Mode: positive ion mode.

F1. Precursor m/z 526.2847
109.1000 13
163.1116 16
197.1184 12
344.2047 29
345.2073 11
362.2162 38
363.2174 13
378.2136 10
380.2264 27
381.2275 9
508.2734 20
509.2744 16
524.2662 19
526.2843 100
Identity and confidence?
Neutral losses: H2O to 508.2734, C6H10O4 to 380.2264. It comes off at 2.8 min.

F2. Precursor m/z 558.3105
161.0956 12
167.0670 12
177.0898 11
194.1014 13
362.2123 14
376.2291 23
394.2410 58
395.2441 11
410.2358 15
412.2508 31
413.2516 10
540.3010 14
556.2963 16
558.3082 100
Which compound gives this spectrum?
Neutral losses: H2O to 540.3010, C6H10O4 to 412.2508. It comes off at 2.8 min.

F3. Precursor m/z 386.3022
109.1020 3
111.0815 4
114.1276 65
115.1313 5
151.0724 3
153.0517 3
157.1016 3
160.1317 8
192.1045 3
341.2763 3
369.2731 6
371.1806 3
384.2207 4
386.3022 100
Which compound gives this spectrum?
Tentative composition C20H40N3O4+. It comes off at 2.8 min.
Peaks: 109.1020: C8H13+ | 111.0815: C7H11O+ | 114.1276: C7H16N+ | 157.1016: C12H13+ | 369.2731: C20H37N2O4+ loss of NH3 | 386.3022: C20H40N3O4+ (precursor)

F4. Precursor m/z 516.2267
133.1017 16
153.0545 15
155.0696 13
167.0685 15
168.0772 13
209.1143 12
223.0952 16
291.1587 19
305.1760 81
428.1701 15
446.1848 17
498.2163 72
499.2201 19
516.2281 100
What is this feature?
Neutral losses: H2O to 498.2163. Fragments with one fitting formula: 133.1017 C10H13+. It comes off at 2.8 min.

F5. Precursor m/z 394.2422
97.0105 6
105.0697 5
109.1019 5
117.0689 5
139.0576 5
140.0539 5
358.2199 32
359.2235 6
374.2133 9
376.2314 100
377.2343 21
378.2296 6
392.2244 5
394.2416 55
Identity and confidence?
Tentative composition C22H36NO3S+. This scan alone may not settle the call. It comes off at 2.9 min.
Peaks: 97.0105: C5H5S+ | 105.0697: C8H9+ | 109.1019: C8H13+ | 117.0689: C9H9+ | 139.0576: C8H11S+ | 358.2199: C22H32NOS+ loss of 2 H2O | 376.2314: C22H34NO2S+ loss of H2O | 394.2416: C22H36NO3S+ (precursor)

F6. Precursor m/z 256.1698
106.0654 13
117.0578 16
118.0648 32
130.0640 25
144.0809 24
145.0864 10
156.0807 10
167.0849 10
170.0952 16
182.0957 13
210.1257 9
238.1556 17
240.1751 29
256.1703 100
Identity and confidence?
Tentative composition C17H22NO+. It comes off at 2.9 min.

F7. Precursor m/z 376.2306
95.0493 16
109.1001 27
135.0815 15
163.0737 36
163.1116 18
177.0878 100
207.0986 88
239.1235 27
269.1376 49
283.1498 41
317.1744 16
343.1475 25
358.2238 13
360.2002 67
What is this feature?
Tentative composition C22H34NO2S+. This ion alone may not settle the call. Some main peaks are unassigned, so the spectrum may be mixed. It comes off at 2.9 min.

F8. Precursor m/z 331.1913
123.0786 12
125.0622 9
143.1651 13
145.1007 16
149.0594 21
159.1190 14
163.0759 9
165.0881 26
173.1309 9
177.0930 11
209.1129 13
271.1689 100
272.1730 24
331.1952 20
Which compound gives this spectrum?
Likely formula C20H26O4 ([M+H]+, ion C20H27O4+). It comes off at 2.9 min.
Peaks: 145.1007: C11H13+ | 149.0594: C9H9O2+ | 163.0759: C10H11O2+ | 271.1689: C18H23O2+ loss of C2H4O2

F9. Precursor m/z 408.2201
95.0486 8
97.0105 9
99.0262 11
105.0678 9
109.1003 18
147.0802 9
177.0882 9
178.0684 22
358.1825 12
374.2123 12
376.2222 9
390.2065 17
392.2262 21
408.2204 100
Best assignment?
Unknown. It comes off at 2.9 min.

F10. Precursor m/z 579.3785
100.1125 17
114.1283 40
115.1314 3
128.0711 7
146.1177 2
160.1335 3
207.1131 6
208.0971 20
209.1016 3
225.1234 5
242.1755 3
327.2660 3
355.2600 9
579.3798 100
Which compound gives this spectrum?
Fragments with one fitting formula: 160.1335 C8H18NO2+, 128.0711 C6H10NO2+, 114.1283 C7H16N+, 100.1125 C6H14N+. It comes off at 3.0 min.

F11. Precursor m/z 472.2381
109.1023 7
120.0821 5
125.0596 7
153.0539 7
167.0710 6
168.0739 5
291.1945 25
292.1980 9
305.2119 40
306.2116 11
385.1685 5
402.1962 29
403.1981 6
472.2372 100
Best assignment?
No confident match or formula. It comes off at 3.0 min.

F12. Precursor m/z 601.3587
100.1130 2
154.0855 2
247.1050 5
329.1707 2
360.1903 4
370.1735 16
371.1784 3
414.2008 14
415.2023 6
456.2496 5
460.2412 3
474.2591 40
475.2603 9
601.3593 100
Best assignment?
Likely formula C30H50N4O7 ([M+Na]+, ion C30H50N4NaO7+). It comes off at 3.0 min.
Peaks: 100.1130: C6H14N+ | 154.0855: C8H12NO2+ | 370.1735: C18H25N3NaO4+ | 414.2008: C20H29N3NaO5+

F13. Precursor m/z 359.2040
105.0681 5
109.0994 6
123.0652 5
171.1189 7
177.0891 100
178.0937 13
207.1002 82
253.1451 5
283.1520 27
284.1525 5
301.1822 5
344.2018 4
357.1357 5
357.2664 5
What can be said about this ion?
Ion formula C14H27N6O5+; adduct and structure open. Likely class: Organonitrogen compounds. It comes off at 3.0 min.
Possible structures for C14H28N6O6 [M+H-H2O]+ (probability): COCN(CO)c1nc(N(COC)COC)nc(N(COC)COC)n1 (30%) | none of these (70%)
Peaks: 123.0652: C4H11O4+ | 177.0891: C7H9N6+ | 283.1520: C11H19N6O3+ loss of C3H8O2

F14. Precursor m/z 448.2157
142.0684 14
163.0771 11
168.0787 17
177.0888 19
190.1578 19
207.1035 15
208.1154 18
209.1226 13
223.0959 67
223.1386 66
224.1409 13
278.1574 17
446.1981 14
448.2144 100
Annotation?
Not annotated. It comes off at 3.1 min.

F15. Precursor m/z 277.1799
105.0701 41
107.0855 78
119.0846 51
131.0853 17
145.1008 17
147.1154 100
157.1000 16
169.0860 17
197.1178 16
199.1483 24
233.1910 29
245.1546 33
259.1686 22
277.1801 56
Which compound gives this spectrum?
Ion formula C17H25O3+; adduct and structure open. It comes off at 3.1 min.
Peaks: 105.0701: C8H9+ | 107.0855: C8H11+ | 119.0846: C9H11+ | 131.0853: C10H11+ | 145.1008: C11H13+ | 157.1000: C12H13+ | 169.0860: C9H13O3+ | 197.1178: C11H17O3+ loss of C6H8 | 199.1483: C15H19+ loss of C2H6O3 | 233.1910: C16H25O+ loss of CO2 | 245.1546: C16H21O2+ loss of CH4O | 259.1686: C17H23O2+ loss of H2O | 277.1801: C17H25O3+ (precursor)

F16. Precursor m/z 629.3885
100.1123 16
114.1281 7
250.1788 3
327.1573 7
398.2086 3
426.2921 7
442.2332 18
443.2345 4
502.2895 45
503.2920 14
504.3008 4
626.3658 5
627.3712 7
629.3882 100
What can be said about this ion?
Likely formula C32H54N4O7 ([M+Na]+, ion C32H54N4NaO7+). This ion alone may not settle the call. It comes off at 3.2 min.
Peaks: 100.1123: C6H14N+ | 114.1281: C7H16N+ | 442.2332: C22H33N3NaO5+ | 504.3008: C25H43N3NaO6+ | 629.3882: C32H54N4NaO7+ (precursor)

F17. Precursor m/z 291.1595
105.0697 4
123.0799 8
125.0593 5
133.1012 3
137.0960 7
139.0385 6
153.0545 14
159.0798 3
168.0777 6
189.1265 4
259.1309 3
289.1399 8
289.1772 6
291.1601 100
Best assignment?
Likely formula C17H22O4 ([M+H]+, ion C17H23O4+). It comes off at 3.2 min.
Possible structures for C17H22O4 [M+H]+ (probability): COc1c(C)c(C=CC(C)=CC(C)C(C)=O)oc(=O)c1C (in silico) (8%) | COc1oc(C2CC3(CO2)C2CCCC23)c(C)c(=O)c1C (in silico) (4%) | none of these (88%)
Peaks: 105.0697: C8H9+ | 123.0799: C8H11O+ | 125.0593: C7H9O2+ | 133.1012: C10H13+ | 137.0960: C9H13O+ | 139.0385: C7H7O3+ | 153.0545: C8H9O3+ | 159.0798: C11H11O+ | 168.0777: C9H12O3+• | 189.1265: C13H17O+ | 291.1601: C17H23O4+ (precursor)

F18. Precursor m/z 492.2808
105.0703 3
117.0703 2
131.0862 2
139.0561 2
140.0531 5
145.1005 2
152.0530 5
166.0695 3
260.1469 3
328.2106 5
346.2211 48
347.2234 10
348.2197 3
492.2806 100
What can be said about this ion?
Tentative composition C27H42NO5S+. It comes off at 3.2 min.
Peaks: 105.0703: C8H9+ | 117.0703: C9H9+ | 131.0862: C10H11+ | 140.0531: C7H10NS+ | 145.1005: C11H13+ | 152.0530: C8H10NS+ | 166.0695: C9H12NS+ | 260.1469: C16H22NS+ | 346.2211: C21H32NOS+ | 348.2197: C17H34NO4S+ | 492.2806: C27H42NO5S+ (precursor)

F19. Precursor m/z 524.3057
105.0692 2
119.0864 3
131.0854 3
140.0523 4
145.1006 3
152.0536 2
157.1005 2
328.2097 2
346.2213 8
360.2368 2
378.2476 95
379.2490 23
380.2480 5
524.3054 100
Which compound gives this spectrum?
Tentative composition C28H46NO6S+. It comes off at 3.2 min.
Peaks: 140.0523: C7H10NS+ | 378.2476: C22H36NO2S+ | 380.2480: C18H38NO5S+ | 524.3054: C28H46NO6S+ (precursor)

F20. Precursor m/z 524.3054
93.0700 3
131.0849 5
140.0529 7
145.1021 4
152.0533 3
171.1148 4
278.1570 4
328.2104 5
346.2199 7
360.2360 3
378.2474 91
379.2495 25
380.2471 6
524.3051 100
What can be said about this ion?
Tentative composition C28H46NO6S+. It comes off at 3.2 min.
Peaks: 131.0849: C10H11+ | 140.0529: C7H10NS+ | 145.1021: C11H13+ | 378.2474: C22H36NO2S+ | 380.2471: C18H38NO5S+ | 524.3051: C28H46NO6S+ (precursor)

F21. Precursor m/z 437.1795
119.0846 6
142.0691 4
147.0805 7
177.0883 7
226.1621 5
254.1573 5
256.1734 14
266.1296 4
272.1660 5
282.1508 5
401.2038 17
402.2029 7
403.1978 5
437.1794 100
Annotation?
Neutral losses: HCl to 401.2038. It comes off at 3.3 min.

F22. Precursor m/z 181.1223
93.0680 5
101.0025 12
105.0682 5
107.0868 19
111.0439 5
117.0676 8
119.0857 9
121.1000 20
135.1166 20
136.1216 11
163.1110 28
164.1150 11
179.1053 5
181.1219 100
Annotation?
Likely formula C11H16O2 ([M+H]+, ion C11H17O2+). This scan alone may not settle the call. It comes off at 3.3 min.
Possible structures for C11H16O2 [M+H]+ (probability): Dihydroactinidiolide, CC1(C)CCCC2(C)OC(=O)C=C12 (32%) | 3,4-dimethyl-1-oxaspiro[4.5]dec-3-en-2-one, CC1=C(C)C2(CCCCC2)OC1=O (5%) | CC1=C(C)C2(C)CC(=O)OC2(C)C1 (3%) | 5,6,7a-trimethyl-3,3a,4,7-tetrahydro-1-benzofuran-2-one, CC1=C(C)CC2(C)OC(=O)CC2C1 (3%) | none of these (57%)
Peaks: 111.0439: C6H7O2+ loss of C5H10 | 119.0857: C9H11+ loss of C2H6O2 | 121.1000: C9H13+ loss of C2H4O2 | 135.1166: C10H15+ loss of CH2O2 | 163.1110: C11H15O+ loss of H2O | 181.1219: C11H17O2+ (precursor)

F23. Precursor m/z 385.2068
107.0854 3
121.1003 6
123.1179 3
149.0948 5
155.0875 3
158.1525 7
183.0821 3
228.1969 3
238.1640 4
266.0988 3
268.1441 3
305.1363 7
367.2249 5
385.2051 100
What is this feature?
Fragments with one fitting formula: 107.0854 C8H11+. It comes off at 3.3 min.

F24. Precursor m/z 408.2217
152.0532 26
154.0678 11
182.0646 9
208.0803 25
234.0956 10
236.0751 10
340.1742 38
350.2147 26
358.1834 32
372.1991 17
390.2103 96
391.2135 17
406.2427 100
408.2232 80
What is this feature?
Ion formula C22H34NO4S+; adduct and structure open. It comes off at 3.3 min.
Peaks: 152.0532: C8H10NS+ | 154.0678: C8H12NS+ | 182.0646: C9H12NOS+ | 208.0803: C11H14NOS+ | 234.0956: C13H16NOS+ | 236.0751: C12H14NO2S+ | 340.1742: C21H26NOS+ loss of CH8O3 | 350.2147: C20H32NO2S+ loss of C2H2O2 | 358.1834: C21H28NO2S+ loss of CH6O2 | 372.1991: C22H30NO2S+ loss of 2 H2O | 390.2103: C22H32NO3S+ loss of H2O | 408.2232: C22H34NO4S+ (precursor)

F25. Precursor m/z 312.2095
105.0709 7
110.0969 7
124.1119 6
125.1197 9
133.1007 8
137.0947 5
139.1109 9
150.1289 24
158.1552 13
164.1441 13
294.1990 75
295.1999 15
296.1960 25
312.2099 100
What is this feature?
Tentative composition C18H31ClNO+. It comes off at 3.3 min.
Peaks: 105.0709: C8H9+ | 110.0969: C7H12N+ | 124.1119: C8H14N+ | 133.1007: C10H13+ | 139.1109: C9H15O+ | 164.1441: C11H18N+ | 294.1990: C18H29ClN+ loss of H2O | 312.2099: C18H31ClNO+ (precursor)

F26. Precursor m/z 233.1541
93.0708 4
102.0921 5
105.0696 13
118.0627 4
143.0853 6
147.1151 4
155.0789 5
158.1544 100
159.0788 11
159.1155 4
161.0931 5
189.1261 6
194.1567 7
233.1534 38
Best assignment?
Ion formula C15H21O2+; adduct and structure open. This scan alone may not settle the call. Some main peaks are unassigned, so the spectrum may be mixed. It comes off at 3.3 min.

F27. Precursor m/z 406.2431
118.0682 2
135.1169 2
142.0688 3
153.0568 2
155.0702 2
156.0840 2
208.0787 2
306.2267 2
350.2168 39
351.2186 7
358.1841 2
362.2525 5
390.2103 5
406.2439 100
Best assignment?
Neutral losses: CO2 to 362.2525. Formula candidates: C23H36NO3S+ 0.33. It comes off at 3.3 min.

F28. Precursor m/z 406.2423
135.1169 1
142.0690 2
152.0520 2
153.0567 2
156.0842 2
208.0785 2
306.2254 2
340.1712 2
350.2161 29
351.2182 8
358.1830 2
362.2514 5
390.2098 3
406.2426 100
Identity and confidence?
Neutral losses: CO2 to 362.2514. Formula candidates: C23H36NO3S+ 0.59. Top candidate: [M+H]+ of C23H35NO3S. Assuming C23H36NO3S+: peaks explained: 390.2098 C22H32NO3S+, 362.2514 C22H36NOS+, 358.1830 C21H28NO2S+, 350.2161 C20H32NO2S+, 340.1712 C21H26NOS+, 306.2254 C19H32NS+, 208.0785 C11H14NOS+, 156.0842 C8H14NS+, 152.0520 C8H10NS+, 142.0690 C7H12NS+, 135.1169 C10H15+. It comes off at 3.4 min.

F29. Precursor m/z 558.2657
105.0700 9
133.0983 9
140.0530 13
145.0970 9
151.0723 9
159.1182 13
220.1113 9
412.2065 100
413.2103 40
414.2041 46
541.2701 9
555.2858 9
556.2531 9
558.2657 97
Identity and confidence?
Neutral losses: C6H10O4 to 412.2065. Fragments with one fitting formula: 105.0700 C8H9+. It comes off at 3.4 min.

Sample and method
Sample origin: Cyanobacteria
Acquired on: maXis
Project: Cyanobacteria Plate 32 33 34
Tags: cyanobacterial extracts
Accession: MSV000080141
